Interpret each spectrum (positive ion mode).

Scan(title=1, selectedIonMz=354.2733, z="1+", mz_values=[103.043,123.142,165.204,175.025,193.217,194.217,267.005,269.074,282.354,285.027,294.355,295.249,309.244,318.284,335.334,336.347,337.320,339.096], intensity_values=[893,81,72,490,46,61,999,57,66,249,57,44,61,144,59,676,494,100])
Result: Composition C22H37NNaO+; not identified further. Another ion of the same compound would help confirm this. RT 25.2 min.

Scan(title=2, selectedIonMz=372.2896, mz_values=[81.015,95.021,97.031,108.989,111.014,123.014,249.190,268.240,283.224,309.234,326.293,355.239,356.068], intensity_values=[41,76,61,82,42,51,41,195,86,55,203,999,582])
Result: Composition C21H42NO2S+; not identified further. This scan alone may not settle the call. Much of the strong signal is not assigned to this ion. RT 25.5 min.

Scan(title=3, selectedIonMz=254.2460, mz_values=[95.085,97.064,97.101,100.075,107.085,109.101,111.080,111.116,114.091,121.101,123.116,125.096,128.107,135.117,137.132,139.111,142.122,149.132,153.127,156.138,163.148,167.143,170.154,184.169,198.185,219.210,237.221,254.247], intensity_values=[28,17,51,27,13,32,22,24,50,33,35,22,44,53,26,23,34,51,17,27,39,14,24,23,21,264,250,999], ann=["C7H11+ (loss of C9H21NO)","C6H9O+ (loss of C10H23N)","C7H13+ (loss of C9H19NO)","C5H10NO+ (loss of C11H22)","C8H11+ (loss of C8H21NO)","C8H13+ (loss of C8H19NO)","C7H11O+ (loss of C9H21N)","C8H15+ (loss of C8H17NO)","C6H12NO+ (loss of C10H20)","C9H13+ (loss of C7H19NO)","C9H15+ (loss of C7H17NO)","C8H13O+ (loss of C8H19N)","C7H14NO+ (loss of C9H18)","C10H15+ (loss of C6H17NO)","C10H17+ (loss of C6H15NO)","C9H15O+ (loss of C7H17N)","C8H16NO+ (loss of C8H16)","","C10H17O+ (loss of C6H15N)","C9H18NO+ (loss of C7H14)","","C11H19O+ (loss of C5H13N)","C10H20NO+ (loss of C6H12)","C11H22NO+ (loss of C5H10)","C12H24NO+ (loss of C4H8)","C16H27+ (loss of H2O + NH3)","C16H29O+ (loss of NH3)","precursor"])
Result: A weak lead: FA 16:1 amide, C16H31NO, [M+H]+. Confidence 0.53. RT 26.3 min.

Scan(title=4, selectedIonMz=268.2614, mz_values=[95.085,97.101,100.075,109.101,111.080,111.116,114.091,121.101,123.116,125.096,128.107,135.116,136.061,137.132,139.111,142.122,149.132,151.148,153.127,156.138,163.147,170.153,177.163,184.168,212.200,233.225,251.236,268.262], intensity_values=[33,51,28,29,23,33,44,34,25,26,38,50,61,21,17,31,46,18,16,22,35,19,23,20,19,201,185,999], ann=["C7H11+ (loss of C10H23NO)","C7H13+ (loss of C10H21NO)","C5H10NO+ (loss of C12H24)","C8H13+ (loss of C9H21NO)","C7H11O+ (loss of C10H23N)","C8H15+ (loss of C9H19NO)","C6H12NO+ (loss of C11H22)","C9H13+ (loss of C8H21NO)","C9H15+ (loss of C8H19NO)","C8H13O+ (loss of C9H21N)","C7H14NO+ (loss of C10H20)","C10H15+ (loss of C7H19NO)","","C10H17+ (loss of C7H17NO)","C9H15O+ (loss of C8H19N)","C8H16NO+ (loss of C9H18)","","C11H19+ (loss of C6H15NO)","C10H17O+ (loss of C7H17N)","C9H18NO+ (loss of C8H16)","","C10H20NO+ (loss of C7H14)","","C11H22NO+ (loss of C6H12)","C13H26NO+ (loss of C4H8)","C17H29+ (loss of H2O + NH3)","C17H31O+ (loss of NH3)","precursor"])
Result: Probably FA 17:1 amide, C17H33NO, as [M+H]+. Confidence 0.81. RT 26.7 min.

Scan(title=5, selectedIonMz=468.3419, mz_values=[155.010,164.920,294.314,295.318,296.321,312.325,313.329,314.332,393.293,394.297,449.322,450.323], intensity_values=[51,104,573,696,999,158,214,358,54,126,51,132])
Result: Ion formula probably C23H51NO6P+. The call may need more than this one scan. RT 26.9 min.

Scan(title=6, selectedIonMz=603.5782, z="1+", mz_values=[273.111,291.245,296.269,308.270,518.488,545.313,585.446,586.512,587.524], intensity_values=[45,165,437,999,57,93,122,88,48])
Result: Ranked ion formulas (unconfirmed): C39H75N2O2+, score 0.11. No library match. RT 27.3 min.

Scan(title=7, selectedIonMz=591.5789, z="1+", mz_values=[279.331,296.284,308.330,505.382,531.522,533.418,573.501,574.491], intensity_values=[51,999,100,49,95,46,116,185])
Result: Ion formula probably C38H75N2O2+. This scan alone may not settle the call. RT 28.5 min.

Scan(title=8, selectedIonMz=279.2665, mz_values=[95.085,97.064,97.101,99.080,107.085,109.101,111.080,111.116,121.101,123.116,125.096,125.132,135.116,137.132,139.111,149.023,149.132,151.148,163.148,165.164,177.163,179.178,191.179,244.213,261.217,261.257,262.224,279.267], intensity_values=[48,9,51,8,9,41,16,33,30,29,8,13,40,17,9,27,35,13,21,10,10,8,11,15,9,147,39,999], ann=["C7H11+ (loss of C12H24O)","C6H9O+ (loss of C13H26)","C7H13+ (loss of C12H22O)","C6H11O+ (loss of C13H24)","C8H11+ (loss of C11H24O)","C8H13+ (loss of C11H22O)","C7H11O+ (loss of C12H24)","C8H15+ (loss of C11H20O)","C9H13+ (loss of C10H22O)","C9H15+ (loss of C10H20O)","C8H13O+ (loss of C11H22)","C9H17+ (loss of C10H18O)","C10H15+ (loss of C9H20O)","C10H17+ (loss of C9H18O)","C9H15O+ (loss of C10H20)","","C11H17+ (loss of C8H18O)","C11H19+ (loss of C8H16O)","C12H19+ (loss of C7H16O)","C12H21+ (loss of C7H14O)","C13H21+ (loss of C6H14O)","C13H23+ (loss of C6H12O)","C14H23+ (loss of C5H12O)","","","C19H33+ (loss of H2O)","","precursor"])
Result: A weak lead: FA 19:1, C19H36O2, [M+H-H2O]+. Confidence 0.52. RT 28.5 min.

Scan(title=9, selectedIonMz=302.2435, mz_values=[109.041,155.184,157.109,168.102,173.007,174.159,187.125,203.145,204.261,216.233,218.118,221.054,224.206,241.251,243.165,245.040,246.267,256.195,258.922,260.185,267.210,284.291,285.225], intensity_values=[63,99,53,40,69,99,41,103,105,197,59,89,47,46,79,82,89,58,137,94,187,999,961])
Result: Composition C18H33NNaO+; not identified further. Another ion of the same compound would help confirm this. Much of the strong signal is not assigned to this ion. RT 29.2 min.

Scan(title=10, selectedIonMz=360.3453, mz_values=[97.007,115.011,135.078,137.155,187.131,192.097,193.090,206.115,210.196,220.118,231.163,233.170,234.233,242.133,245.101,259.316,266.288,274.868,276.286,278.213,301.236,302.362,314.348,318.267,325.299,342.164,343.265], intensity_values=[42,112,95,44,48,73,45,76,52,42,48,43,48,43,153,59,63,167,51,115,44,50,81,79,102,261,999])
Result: Ion formula probably C21H46NO3+. This scan alone may not settle the call. Much of the strong signal is not assigned to this ion. RT 29.8 min.

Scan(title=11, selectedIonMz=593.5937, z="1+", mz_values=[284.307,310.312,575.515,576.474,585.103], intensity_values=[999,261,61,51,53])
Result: Ion formula probably C38H77N2O2+. This scan alone may not settle the call. Confidence 0.73. RT 30.7 min.

Scan(title=12, selectedIonMz=254.2460, mz_values=[95.085,97.064,97.101,100.075,109.101,111.080,111.116,114.091,121.101,123.116,125.096,128.107,135.116,137.132,139.111,142.122,149.132,153.127,156.138,163.148,167.143,170.154,177.163,184.169,198.185,219.210,237.221,254.247], intensity_values=[28,15,46,25,30,22,27,50,33,34,23,42,53,25,22,31,49,18,28,39,14,25,13,20,18,259,248,999], ann=["C7H11+ (loss of C9H21NO)","C6H9O+ (loss of C10H23N)","C7H13+ (loss of C9H19NO)","C5H10NO+ (loss of C11H22)","C8H13+ (loss of C8H19NO)","C7H11O+ (loss of C9H21N)","C8H15+ (loss of C8H17NO)","C6H12NO+ (loss of C10H20)","C9H13+ (loss of C7H19NO)","C9H15+ (loss of C7H17NO)","C8H13O+ (loss of C8H19N)","C7H14NO+ (loss of C9H18)","C10H15+ (loss of C6H17NO)","C10H17+ (loss of C6H15NO)","C9H15O+ (loss of C7H17N)","C8H16NO+ (loss of C8H16)","","C10H17O+ (loss of C6H15N)","C9H18NO+ (loss of C7H14)","","C11H19O+ (loss of C5H13N)","C10H20NO+ (loss of C6H12)","C13H21+ (loss of C3H11NO)","C11H22NO+ (loss of C5H10)","C12H24NO+ (loss of C4H8)","C16H27+ (loss of H2O + NH3)","C16H29O+ (loss of NH3)","precursor"])
Result: A weak lead: FA 16:1 amide, C16H31NO, [M+H]+. Confidence 0.53. RT 31.6 min.

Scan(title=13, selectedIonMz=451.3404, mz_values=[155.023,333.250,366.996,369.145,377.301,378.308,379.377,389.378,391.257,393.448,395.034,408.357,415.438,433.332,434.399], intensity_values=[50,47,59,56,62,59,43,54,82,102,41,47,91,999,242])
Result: Losses from the precursor: H2O to 433.332. Ranked ion formulas (unconfirmed): C28H43N4O+, score 0.12. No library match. RT 32.8 min.

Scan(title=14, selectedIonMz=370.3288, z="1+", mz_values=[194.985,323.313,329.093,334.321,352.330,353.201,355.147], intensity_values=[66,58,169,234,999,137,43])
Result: Ion formula probably C22H44NO3+. This scan alone may not settle the call. Much of the strong signal is not assigned to this ion. RT 33.9 min.

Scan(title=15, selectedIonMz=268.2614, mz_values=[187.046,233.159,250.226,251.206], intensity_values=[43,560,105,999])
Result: Composition C17H34NO+; not identified further. This scan alone may not settle the call. Much of the strong signal is not assigned to this ion. RT 35.1 min.

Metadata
Organism: Homo sapiens
Acquired on: LTQ Orbitrap Velos
Sample: treatment: icMERS-CoV infection; material: Calu-3 2B4 cells; time: 3 hours; method: lipidomics, positive mode
Title: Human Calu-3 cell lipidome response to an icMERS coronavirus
